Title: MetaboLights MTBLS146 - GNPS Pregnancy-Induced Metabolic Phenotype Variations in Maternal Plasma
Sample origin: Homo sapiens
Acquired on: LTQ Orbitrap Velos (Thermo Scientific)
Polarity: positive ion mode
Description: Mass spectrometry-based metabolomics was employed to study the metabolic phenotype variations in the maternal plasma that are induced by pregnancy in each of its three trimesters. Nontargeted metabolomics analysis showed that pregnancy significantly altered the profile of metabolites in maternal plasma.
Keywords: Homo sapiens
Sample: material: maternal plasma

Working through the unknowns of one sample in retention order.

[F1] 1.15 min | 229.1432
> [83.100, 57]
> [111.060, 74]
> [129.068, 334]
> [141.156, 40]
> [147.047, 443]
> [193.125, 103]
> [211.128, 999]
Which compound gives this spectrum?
Tentative composition C12H21O4+. A better scan would help confirm this. Some main peaks are unassigned, so the spectrum may be mixed.

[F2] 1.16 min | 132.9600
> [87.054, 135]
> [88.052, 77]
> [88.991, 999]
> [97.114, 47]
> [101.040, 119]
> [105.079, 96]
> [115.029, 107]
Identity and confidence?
Likely inorganic or metal-containing ion. A better scan would help confirm this.

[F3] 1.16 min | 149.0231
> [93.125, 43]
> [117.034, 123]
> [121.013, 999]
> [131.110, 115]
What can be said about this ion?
Tentative composition C8H5O3+. A better scan would help confirm this. Some main peaks are unassigned, so the spectrum may be mixed.

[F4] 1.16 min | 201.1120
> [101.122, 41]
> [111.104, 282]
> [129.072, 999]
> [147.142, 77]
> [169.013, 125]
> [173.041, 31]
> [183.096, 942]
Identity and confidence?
Tentative composition C10H17O4+. A better scan would help confirm this. Some main peaks are unassigned, so the spectrum may be mixed.

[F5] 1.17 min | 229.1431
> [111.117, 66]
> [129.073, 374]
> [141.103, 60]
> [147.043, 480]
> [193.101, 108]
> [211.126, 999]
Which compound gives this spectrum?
Tentative composition C12H21O4+. A better scan would help confirm this. Some main peaks are unassigned, so the spectrum may be mixed.

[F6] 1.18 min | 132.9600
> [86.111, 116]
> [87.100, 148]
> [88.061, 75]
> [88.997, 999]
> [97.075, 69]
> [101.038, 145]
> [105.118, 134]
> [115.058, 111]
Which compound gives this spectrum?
Likely inorganic or metal-containing ion. A better scan would help confirm this.

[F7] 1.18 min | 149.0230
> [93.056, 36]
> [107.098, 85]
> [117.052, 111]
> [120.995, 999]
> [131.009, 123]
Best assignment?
Tentative composition C8H5O3+. A better scan would help confirm this. Some main peaks are unassigned, so the spectrum may be mixed.

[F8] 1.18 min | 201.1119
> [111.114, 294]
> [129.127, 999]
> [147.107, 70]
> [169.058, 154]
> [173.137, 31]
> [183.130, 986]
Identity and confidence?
Tentative composition C10H17O4+. A better scan would help confirm this. Some main peaks are unassigned, so the spectrum may be mixed.
